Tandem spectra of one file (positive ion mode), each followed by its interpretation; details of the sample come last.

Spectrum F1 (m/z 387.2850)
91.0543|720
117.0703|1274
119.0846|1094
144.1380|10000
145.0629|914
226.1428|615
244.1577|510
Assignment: Tentative formulas, best first: C20H39N2O5+ (score 0.69, explains 81%). Top candidate: [M+H]+ of C20H38N2O5. If C20H39N2O5+: peaks explained: 226.1428 C12H20NO3+, 144.1380 C8H18NO+, 119.0846 C9H11+, 117.0703 C9H9+, 91.0543 C7H7+. Retention 423 s.

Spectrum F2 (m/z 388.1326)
73.0111|1301 "C3H5S+"
106.0655|830 "C7H8N+"
120.0452|567 "C7H6NO+"
122.0586|223
124.0765|440 "C7H10NO+"
134.0604|5830 "C8H8NO+"
135.0630|430
140.0693|430
149.0705|461 "C8H9N2O+"
150.0547|557 "C8H8NO2+"
151.0883|329
152.0710|3804 "C8H10NO2+"
153.0765|263
160.0746|238
177.0664|1074 "C9H9N2O2+"
177.1010|263
191.0813|1469 "C10H11N2O2+ (loss of C9H11NO2S)"
192.0475|3164 "C10H10NOS+ (loss of C9H12N2O3)"
193.0512|319
194.0637|1600 "C10H12NOS+ (loss of C9H10N2O3)"
222.0594|1226 "C11H12NO2S+ (loss of C8H10N2O2)"
237.0686|9990 "C11H13N2O2S+ (loss of C8H9NO2)"
238.0715|997
251.0848|2142 "C12H15N2O2S+ (loss of C7H7NO2)"
324.1340|238
370.1224|2355 "C19H20N3O3S+ (loss of H2O)"
371.1277|471
388.1324|10000 "C19H22N3O4S+ precursor"
Assignment: C19H22N3O4S+; most likely C19H21N3O4S as [M+H]+. No structure assigned. Retention 417 s.

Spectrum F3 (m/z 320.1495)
83.0494|117
85.0286|932 "C4H5O2+"
91.0544|214
92.0502|518 "C6H6N+"
93.0697|161
95.0853|251
101.0246|127
105.0702|553 "C8H9+"
109.1014|266
111.0444|168
119.0852|686 "C9H11+"
120.0445|10000 "C7H6NO+"
121.0482|324
121.0651|102
123.0807|217
137.0967|1317 "C9H13O+ (loss of C8H9NO4)"
138.0551|3379 "C7H8NO2+ (loss of C10H14O3)"
139.0592|177
147.0803|226
165.0916|798 "C10H13O2+ (loss of C7H9NO3)"
183.1016|106
Assignment: Tentative composition C17H22NO5+. Retention 475 s.

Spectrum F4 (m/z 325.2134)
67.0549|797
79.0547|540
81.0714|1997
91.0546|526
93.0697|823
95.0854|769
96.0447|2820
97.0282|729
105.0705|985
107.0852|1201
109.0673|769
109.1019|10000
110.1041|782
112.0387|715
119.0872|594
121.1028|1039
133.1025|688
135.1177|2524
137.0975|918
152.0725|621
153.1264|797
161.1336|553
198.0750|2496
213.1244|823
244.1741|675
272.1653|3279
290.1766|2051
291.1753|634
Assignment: Tentative formulas, best first: C17H29N2O4+ (score 0.14, explains 79%). Neutral losses: H2O + NH3 to 290.1766. Fragments with one fitting formula: 161.1336 C12H17+, 135.1177 C10H15+, 112.0387 C5H6NO2+, 109.1019 C8H13+, 107.0852 C8H11+, 105.0705 C8H9+, 96.0447 C5H6NO+, 95.0854 C7H11+, 93.0697 C7H9+, 91.0546 C7H7+, 79.0547 C6H7+, 67.0549 C5H7+. Retention 452 s.

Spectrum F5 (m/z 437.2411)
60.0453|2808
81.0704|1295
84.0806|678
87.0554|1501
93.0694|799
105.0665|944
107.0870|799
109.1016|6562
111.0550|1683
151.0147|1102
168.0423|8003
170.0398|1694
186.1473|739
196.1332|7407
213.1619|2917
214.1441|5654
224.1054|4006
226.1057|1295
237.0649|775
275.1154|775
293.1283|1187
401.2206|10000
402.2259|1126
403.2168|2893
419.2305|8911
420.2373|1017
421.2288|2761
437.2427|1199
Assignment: Tentative formulas, best first: C24H34N2NaO4+ (score 0.16, explains 87%). Neutral losses: H2O to 419.2305, 2 H2O to 401.2206. Fragments with one fitting formula: 111.0550 C5H7N2O+, 109.1016 C8H13+, 93.0694 C7H9+, 87.0554 C3H7N2O+, 84.0806 C5H10N+, 81.0704 C6H9+, 60.0453 C2H6NO+. Retention 463 s.

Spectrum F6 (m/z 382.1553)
134.0466|1278 "C5H4N5+"
152.0576|308
165.0217|254
182.0495|10000 "C6H8N5S+"
183.0490|562
184.0434|254
194.0500|703 "C7H8N5S+ (loss of C9H16O4)"
250.1124|7803 "C11H16N5S+ (piece *n1cnc2c(NCC=C(C)C)nc(SC)nc21)"
251.1183|582
382.1559|3816 "C16H24N5O4S+ precursor"
Assignment: [M+H]+ of C16H23N5O4S, probably CSc1nc(NCC=C(C)C)c2ncn(C3OC(CO)C(O)C3O)c2n1. Class: Purine nucleosides. Retention 445 s.
Ranked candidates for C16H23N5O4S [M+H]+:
- 0.78 CSc1nc(NCC=C(C)C)c2ncn(C3OC(CO)C(O)C3O)c2n1
- 0.22 other

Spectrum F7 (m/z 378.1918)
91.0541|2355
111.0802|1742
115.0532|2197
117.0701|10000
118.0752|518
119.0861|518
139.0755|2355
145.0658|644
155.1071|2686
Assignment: Tentative formulas, best first: C20H28NO6+ (score 0.76, explains 94%). If C20H28NO6+: main product ions: 155.1071 C9H15O2+, 145.0658 C10H9O+, 139.0755 C8H11O2+, 119.0861 C9H11+, 117.0701 C9H9+, 115.0532 C9H7+, 111.0802 C7H11O+, 91.0541 C7H7+. Retention 448 s.

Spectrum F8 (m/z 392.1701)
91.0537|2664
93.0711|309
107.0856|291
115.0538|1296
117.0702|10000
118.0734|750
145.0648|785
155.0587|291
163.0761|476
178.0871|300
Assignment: Fragments with one fitting formula: 117.0702 C9H9+, 115.0538 C9H7+, 91.0537 C7H7+. Often a marker: 91.0537 (benzyl or tropylium); isomers are possible. Retention 400 s.

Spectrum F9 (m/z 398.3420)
79.0541|217 "C6H7+"
81.0707|563 "C6H9+"
83.0496|114 "C5H7O+"
85.0651|103 "C5H9O+"
93.0702|326 "C7H9+"
95.0860|132 "C7H11+"
97.0637|192 "C6H9O+"
98.0966|1661 "C6H12N+"
99.0448|229
101.0605|295
105.0703|355 "C8H9+"
106.0733|106
107.0857|246 "C8H11+"
119.0852|406 "C9H11+"
121.1002|226 "C9H13+"
125.0600|134
125.0968|106 "C8H13O+"
133.1010|481 "C10H13+"
145.1002|266 "C11H13+"
147.1154|569
150.1320|126
157.0993|186
159.1172|212 "C12H15+"
183.1014|916
295.1933|192
345.2428|972
346.2537|137
398.3416|10000 "C27H44NO+ precursor"
Assignment: [M+H]+ of C27H43NO; a weak lead is Solanidine, CC1CCC2C(C)C3C(CC4C5CC=C6CC(O)CCC6(C)C5CCC43C)N2C1 or something close to it. Class: Steroids and steroid derivatives. Retention 466 s.
Ranked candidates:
- 0.36 Solanidine, CC1CCC2C(C)C3C(CC4C5CC=C6CC(O)CCC6(C)C5CCC43C)N2C1 as [M+H]+
- 0.24 CC1CCC2C(C)C3C(CC4C5CCC6=CC(O)CCC6(C)C5CCC43C)N2C1 as [M+H]+
- 0.09 Teinemine, CC1CCC(C(C)C2C(O)CC3C4CC=C5CC(O)CCC5(C)C4CCC32C)NC1 as [M+H-H2O]+
- 0.31 other

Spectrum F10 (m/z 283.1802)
92.0491|256
129.0691|212
130.0657|468 "C9H8N+ (loss of C9H15NO)"
143.0727|287
144.0811|749 "C10H10N+ (loss of C8H13NO)"
154.0644|468 "C11H8N+ (loss of C7H15NO)"
155.0549|212
156.0822|580
169.0784|275
171.0916|5054 "C11H11N2+ (loss of C7H12O)"
172.0943|381
184.0758|368
185.0838|892
190.1281|237
199.0875|1398 "C12H11N2O+ (loss of C6H12)"
200.0928|1410
201.1014|318
211.0884|231
225.1016|1235 "C14H13N2O+ (loss of C4H10)"
226.1069|387
227.1180|10000 "C14H15N2O+ (loss of C4H8)"
228.1217|967
255.1857|418 "C17H23N2+ (loss of CO)"
283.1801|7437 "C18H23N2O+ precursor"
Assignment: C18H23N2O+; most likely C18H22N2O as [M+H]+. No structure assigned. Retention 474 s.

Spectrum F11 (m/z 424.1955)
79.0552|180
85.0283|152
91.0545|2251 "C7H7+"
103.0550|114
109.0666|109
115.0550|1469 "C9H7+"
117.0701|10000 "C9H9+"
118.0735|593
119.0856|344
125.0603|114
135.0805|345
144.0585|149
145.0653|1888 "C10H9O+"
146.0698|214
155.0604|177
163.0750|1011 "C10H11O2+"
Assignment: Tentative composition C21H30NO8+. Retention 400 s.

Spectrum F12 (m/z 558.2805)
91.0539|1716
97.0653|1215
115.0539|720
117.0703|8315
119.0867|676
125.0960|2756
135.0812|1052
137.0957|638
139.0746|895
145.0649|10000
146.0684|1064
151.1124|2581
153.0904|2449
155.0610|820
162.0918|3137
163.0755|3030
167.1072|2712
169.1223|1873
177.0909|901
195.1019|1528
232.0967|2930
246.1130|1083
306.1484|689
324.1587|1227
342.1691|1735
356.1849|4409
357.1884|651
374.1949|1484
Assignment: Tentative formulas, best first: C27H45NO9P+ (score 0.11, explains 97%). Fragments with one fitting formula: 151.1124 C10H15O+, 135.0812 C9H11O+, 117.0703 C9H9+, 115.0539 C9H7+, 97.0653 C6H9O+, 91.0539 C7H7+. Often a marker: 91.0539 (benzyl or tropylium); isomers are possible. Retention 464 s.

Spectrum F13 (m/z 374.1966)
81.0735|157
91.0543|2844 "C7H7+"
92.0561|157
95.0503|190
99.0789|157
105.0693|161
107.0481|279
107.0843|178
113.0595|233
115.0547|1448 "C9H7+"
116.0620|216
117.0700|10000 "C9H9+"
118.0728|555
119.0851|313
121.0662|144
125.0968|262
135.0795|775 "C9H11O+"
137.0969|237
145.0643|1261 "C10H9O+"
151.1112|512 "C10H15O+"
153.0900|250
155.0615|207
163.0759|2137 "C10H11O2+"
167.1069|863 "C10H15O2+"
169.1233|368
180.1005|385
194.1163|161
195.1013|847 "C11H15O3+ (loss of C10H13NO2)"
Assignment: Tentative composition C21H28NO5+. Retention 472 s.

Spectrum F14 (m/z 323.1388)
103.0547|4421 "C8H7+"
104.0569|303
130.0653|1083 "C9H8N+ (loss of C10H11NO3)"
131.0496|10000 "C9H7O+ (loss of C10H12N2O2)"
132.0527|545
146.0604|462 "C9H8NO+ (loss of C10H11NO2)"
158.0603|2135 "C10H8NO+ (loss of C9H11NO2)"
159.0632|326
160.0762|356
175.0870|424 "C10H11N2O+ (loss of C9H8O2)"
305.1216|348
Assignment: [M+H]+ of C19H18N2O3; best candidate, uncertain: O=C(C=Cc1ccccc1)NCCC1(O)C(=O)Nc2ccccc21. Retention 391 s.
Ranked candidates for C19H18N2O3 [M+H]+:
- 0.68 O=C(C=Cc1ccccc1)NCCC1(O)C(=O)Nc2ccccc21
- 0.32 other

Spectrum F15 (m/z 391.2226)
79.0554|326
91.0543|5049 "C7H7+"
92.0577|318
93.0701|228
95.0860|223
96.0451|288
97.0647|1168 "C6H9O+"
103.0551|200
115.0544|2651 "C9H7+"
117.0700|10000 "C9H9+"
118.0737|575
119.0857|4639 "C9H11+"
120.0861|305
125.0959|472 "C8H13O+"
133.0638|283
144.0804|444 "C10H10N+"
145.0650|9556 "C10H9O+"
146.0674|745
151.1119|449 "C10H15O+"
153.0912|845 "C9H13O2+"
155.0604|371
162.0914|7046 "C10H12NO+"
163.0766|566
163.0941|590
167.1073|440 "C10H15O2+"
169.1220|961 "C10H17O2+"
195.1012|940 "C11H15O3+ (loss of C10H16N2O2)"
232.0970|779 "C13H14NO3+ (loss of C8H17NO2)"
Assignment: Tentative composition C21H31N2O5+. Retention 438 s.

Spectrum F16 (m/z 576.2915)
91.0538|1666 "C7H7+"
93.0708|584 "C7H9+"
97.0648|1406 "C6H9O+"
117.0698|9922 "C9H9+"
118.0742|774
125.0960|3491 "C8H13O+"
137.0963|695 "C9H13O+"
139.0763|576 "C8H11O2+"
145.0647|10000 "C10H9O+"
146.0701|1288
149.0965|576 "C10H13O+"
151.1119|5049 "C10H15O+"
153.0910|3167 "C9H13O2+"
162.0914|2537 "C10H12NO+"
163.0751|3879 "C10H11O2+"
167.1064|3887 "C10H15O2+"
169.1221|3982 "C10H17O2+"
177.0896|908
195.1006|1548 "C11H15O3+"
200.1078|1620 "C13H14NO+"
228.1016|3665 "C14H14NO2+"
232.0966|1263 "C13H14NO3+"
246.1114|695 "C14H16NO3+"
315.1336|1146 "C17H19N2O4+"
324.1605|1003 "C20H22NO3+"
342.1693|1698 "C20H24NO4+"
356.1840|3230
374.1953|4036 "C21H28NO5+"
Assignment: Tentative composition C29H42N3O9+. Retention 443 s.

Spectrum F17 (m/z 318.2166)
84.9626|320
134.0974|435 "C9H12N+ (loss of C9H16N2O2)"
162.0652|373 "C8H8N3O+ (loss of C10H20O)"
163.0715|381
173.0592|293
176.0819|2900 "C9H10N3O+ (loss of C9H18O)"
187.0763|1003 "C12H11O2+ (loss of C6H17N3)"
188.0822|4392 "C10H10N3O+ (loss of C8H18O)"
189.0859|790
201.0878|523
202.0976|8188 "C11H12N3O+ (loss of C7H16O)"
203.1020|355
216.1146|399
300.2070|7329 "C18H26N3O+ (loss of H2O)"
301.2122|1251
318.2176|10000 "C18H28N3O2+ precursor"
Assignment: C18H28N3O2+; most likely C18H27N3O2 as [M+H]+. No structure assigned. Retention 431 s.

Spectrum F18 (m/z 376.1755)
81.0699|138
85.0277|819 "C4H5O2+"
91.0540|2450 "C7H7+"
92.0574|327
93.0705|165
95.0488|295
105.0317|150
109.0645|197
115.0535|1541 "C9H7+"
116.0632|161
117.0699|10000 "C9H9+"
118.0728|654
119.0876|157
127.0756|142
131.0524|142
135.0808|433 "C9H11O+"
137.0589|374
138.0899|169
145.0647|1512 "C10H9O+"
151.0745|473 "C9H11O2+"
152.0830|417
153.0897|626
155.0606|256
160.0775|220
163.0742|1500
179.0702|831 "C10H11O3+ (loss of C10H15NO3)"
208.0962|213
358.1638|146
Assignment: Tentative composition C20H26NO6+. Retention 374 s.

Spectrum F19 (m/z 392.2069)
79.0546|150
91.0544|2949 "C7H7+"
93.0705|146
95.0862|222
97.0657|381
105.0339|150
115.0546|1542 "C9H7+"
117.0703|10000 "C9H9+"
118.0736|747
119.0865|527 "C9H11+"
125.0970|544 "C8H13O+"
135.0805|521 "C9H11O+"
136.0889|233
137.0957|216
145.0652|3242 "C10H9O+"
146.0687|297
151.1128|959 "C10H15O+"
153.0917|495 "C9H13O2+"
155.0614|343
162.0925|781
163.0760|1862 "C10H11O2+"
167.1070|348
169.1227|978 "C10H17O2+"
177.0932|138
180.1019|293
195.1018|236
232.0981|215
246.1129|216
Assignment: Tentative composition C21H30NO6+. Retention 465 s.

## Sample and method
Organism: Streptomyces sp. BRA-346
Mass spectrometer: ESI-qQTOF Impact II
Medium: ISP2
Extract: ethyl acetate crude extract
Method: positive mode UPLC-MS/MS
Project: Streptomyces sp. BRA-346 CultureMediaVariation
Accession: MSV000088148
